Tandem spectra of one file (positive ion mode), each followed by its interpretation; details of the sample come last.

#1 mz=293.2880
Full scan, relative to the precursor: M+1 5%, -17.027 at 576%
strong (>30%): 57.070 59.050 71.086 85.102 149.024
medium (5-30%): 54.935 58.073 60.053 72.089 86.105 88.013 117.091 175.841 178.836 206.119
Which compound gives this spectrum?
C16H38NO3+; most likely C16H34O3 as [M+NH4]+. No structure assigned. What was isolated is the M+1 isotope of that ion. Confidence 0.89. RT = 927 s Energy setting: 35.

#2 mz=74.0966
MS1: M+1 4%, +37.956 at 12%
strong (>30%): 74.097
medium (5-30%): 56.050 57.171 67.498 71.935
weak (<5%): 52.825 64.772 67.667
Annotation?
The ion is C4H12N+. This scan alone may not settle the call. RT = 924 s Energy setting: 35.

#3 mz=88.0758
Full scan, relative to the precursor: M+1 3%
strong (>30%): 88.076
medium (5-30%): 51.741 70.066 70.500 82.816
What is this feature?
C4H10NO+; most likely C4H9NO as [M+H]+. No structure assigned. This scan alone may not settle the call. Confidence 0.91. RT = 925 s Energy setting: 35.
Annotated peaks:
m/z 70.066 C4H8N+ (loss of H2O)
m/z 88.076 C4H10NO+ precursor

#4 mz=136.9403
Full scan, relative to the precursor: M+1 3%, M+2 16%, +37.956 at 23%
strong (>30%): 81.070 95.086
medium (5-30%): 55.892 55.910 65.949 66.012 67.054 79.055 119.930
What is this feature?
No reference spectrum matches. No confident formula. RT = 927 s Energy setting: 35.

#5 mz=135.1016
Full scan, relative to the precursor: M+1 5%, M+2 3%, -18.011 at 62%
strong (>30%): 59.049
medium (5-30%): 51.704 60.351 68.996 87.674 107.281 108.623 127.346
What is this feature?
C6H15O3+; most likely C6H14O3 as [M+H]+. No structure assigned. RT = 923 s Energy setting: 35.

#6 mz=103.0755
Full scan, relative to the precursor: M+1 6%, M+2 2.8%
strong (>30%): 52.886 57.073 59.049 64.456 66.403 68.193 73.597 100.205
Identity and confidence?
The ion is C5H11O2+. Possibly formed in the source. Some main peaks are unassigned, so the spectrum may be mixed. RT = 925 s Energy setting: 35.

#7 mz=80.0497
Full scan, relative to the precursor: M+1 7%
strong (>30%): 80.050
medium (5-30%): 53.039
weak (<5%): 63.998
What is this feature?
Tentative composition C5H6N+. Confidence 0.87. RT = 926 s Energy setting: 35.
Annotated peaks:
m/z 53.039 C4H5+ (loss of HCN)
m/z 80.050 C5H6N+ precursor

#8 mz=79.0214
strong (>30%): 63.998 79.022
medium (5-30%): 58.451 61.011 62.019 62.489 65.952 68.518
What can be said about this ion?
Tentatively Dimethyl sulfoxide, C[S+](C)[O-] (C2H6OS, [M+H]+). Confidence 0.69. RT = 924 s Energy setting: 35.
Structure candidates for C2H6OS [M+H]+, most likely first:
Dimethyl sulfoxide, C[S+](C)[O-] 69%
something else 31%
Annotated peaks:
m/z 61.011 C2H5S+ (loss of H2O)
m/z 79.022 C2H7OS+ precursor

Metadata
Organism or sample type: Vibrio cholerae
Mass spectrometer: Thermo Fusion Orbitrap
Strain: N16961 background
Material: bacterial cells
Genotype: wild type
Method: hilic pos
Sample: sample source: Bacterial origin
Study: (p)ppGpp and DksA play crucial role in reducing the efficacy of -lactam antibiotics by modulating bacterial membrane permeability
